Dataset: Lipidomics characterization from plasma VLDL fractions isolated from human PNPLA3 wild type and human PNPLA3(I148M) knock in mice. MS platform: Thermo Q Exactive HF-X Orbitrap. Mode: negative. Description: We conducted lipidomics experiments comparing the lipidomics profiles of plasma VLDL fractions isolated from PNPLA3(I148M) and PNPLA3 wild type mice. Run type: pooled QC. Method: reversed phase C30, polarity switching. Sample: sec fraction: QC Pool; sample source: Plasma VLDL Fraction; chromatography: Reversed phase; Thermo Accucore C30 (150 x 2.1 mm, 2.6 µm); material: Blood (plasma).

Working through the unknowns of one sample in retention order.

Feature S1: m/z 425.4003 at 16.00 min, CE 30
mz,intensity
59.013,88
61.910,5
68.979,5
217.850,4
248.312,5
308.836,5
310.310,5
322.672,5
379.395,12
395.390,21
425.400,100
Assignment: Composition C27H53O3-; not identified further.

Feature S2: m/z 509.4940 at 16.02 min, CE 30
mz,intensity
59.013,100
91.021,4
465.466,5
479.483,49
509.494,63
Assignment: Assigned ions: 479.483 C32H63O2-, 465.466 C31H61O2-. Ion formula probably C33H65O3-.

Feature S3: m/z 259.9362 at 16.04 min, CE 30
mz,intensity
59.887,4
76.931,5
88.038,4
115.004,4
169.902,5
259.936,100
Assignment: Likely inorganic or metal-containing ion. Estimated probability 0.65.

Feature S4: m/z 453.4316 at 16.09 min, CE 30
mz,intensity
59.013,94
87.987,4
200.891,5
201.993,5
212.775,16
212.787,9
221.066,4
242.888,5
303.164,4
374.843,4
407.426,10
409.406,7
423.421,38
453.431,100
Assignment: Composition C29H57O3-; not identified further.

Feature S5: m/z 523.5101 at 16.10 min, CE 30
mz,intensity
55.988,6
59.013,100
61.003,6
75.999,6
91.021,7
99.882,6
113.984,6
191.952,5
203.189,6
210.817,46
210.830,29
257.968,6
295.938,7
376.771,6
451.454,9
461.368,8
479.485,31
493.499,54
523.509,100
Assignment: Ion formula probably C34H67O3-. The call may need more than this one scan.

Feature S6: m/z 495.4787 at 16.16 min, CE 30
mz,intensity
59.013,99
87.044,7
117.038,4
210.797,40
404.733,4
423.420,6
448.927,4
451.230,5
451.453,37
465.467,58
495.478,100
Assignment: Composition C32H63O3-; not identified further.

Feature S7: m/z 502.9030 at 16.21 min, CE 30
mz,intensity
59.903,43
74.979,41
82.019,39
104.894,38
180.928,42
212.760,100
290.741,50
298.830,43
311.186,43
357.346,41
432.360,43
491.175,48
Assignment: Likely inorganic or metal-containing ion. Estimated probability 0.65.

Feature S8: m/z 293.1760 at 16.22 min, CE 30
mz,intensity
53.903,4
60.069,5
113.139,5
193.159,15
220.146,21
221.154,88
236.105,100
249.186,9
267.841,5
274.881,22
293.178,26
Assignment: Tentatively CC(C)(C)C1=CC(O)(CCC(=O)O)C=C(C(C)(C)C)C1=O or a related isomer (C17H26O4, [M-H]-). Estimated probability 0.51.
Candidates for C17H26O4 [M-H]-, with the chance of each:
- CC(C)(C)C1=CC(O)(CCC(=O)O)C=C(C(C)(C)C)C1=O: 0.33
- 2-(3,5-ditert-butyl-4-hydroxyphenoxy)propanoic acid, CC(Oc1cc(C(C)(C)C)c(O)c(C(C)(C)C)c1)C(=O)O: 0.10
- not listed: 0.57

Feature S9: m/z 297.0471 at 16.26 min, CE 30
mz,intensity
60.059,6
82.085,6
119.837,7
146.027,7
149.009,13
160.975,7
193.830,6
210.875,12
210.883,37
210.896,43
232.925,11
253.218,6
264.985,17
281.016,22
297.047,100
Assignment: Likely inorganic or metal-containing ion. Estimated probability 0.65. The spectrum may be mixed.

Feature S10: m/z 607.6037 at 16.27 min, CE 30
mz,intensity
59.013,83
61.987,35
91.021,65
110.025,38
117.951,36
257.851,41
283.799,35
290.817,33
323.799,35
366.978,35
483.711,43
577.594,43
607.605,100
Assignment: Likely inorganic or metal-containing ion. Estimated probability 0.65. The spectrum may be mixed.

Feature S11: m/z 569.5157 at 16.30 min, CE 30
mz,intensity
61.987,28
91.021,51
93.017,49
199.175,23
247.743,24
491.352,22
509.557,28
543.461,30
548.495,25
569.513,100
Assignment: Composition C35H69O5-; not identified further. Another ion of the same compound would help confirm this. Some main peaks are unassigned, so the spectrum may be mixed. The spectrum may be mixed.

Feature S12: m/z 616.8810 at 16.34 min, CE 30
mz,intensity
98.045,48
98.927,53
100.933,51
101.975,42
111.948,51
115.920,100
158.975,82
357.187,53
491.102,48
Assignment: Likely inorganic or metal-containing ion. Estimated probability 0.65.

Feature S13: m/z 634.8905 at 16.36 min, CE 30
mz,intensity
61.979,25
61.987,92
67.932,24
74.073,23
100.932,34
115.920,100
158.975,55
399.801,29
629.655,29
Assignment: Likely inorganic or metal-containing ion. Estimated probability 0.65.

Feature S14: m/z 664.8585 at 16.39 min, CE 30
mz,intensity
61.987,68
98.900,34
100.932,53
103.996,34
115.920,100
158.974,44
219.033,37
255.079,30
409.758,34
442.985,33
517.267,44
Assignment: Likely inorganic or metal-containing ion. Estimated probability 0.65.

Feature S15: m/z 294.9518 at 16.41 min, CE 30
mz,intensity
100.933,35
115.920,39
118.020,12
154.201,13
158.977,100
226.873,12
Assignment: Likely inorganic or metal-containing ion. This scan alone may not settle the call. Estimated probability 0.67.
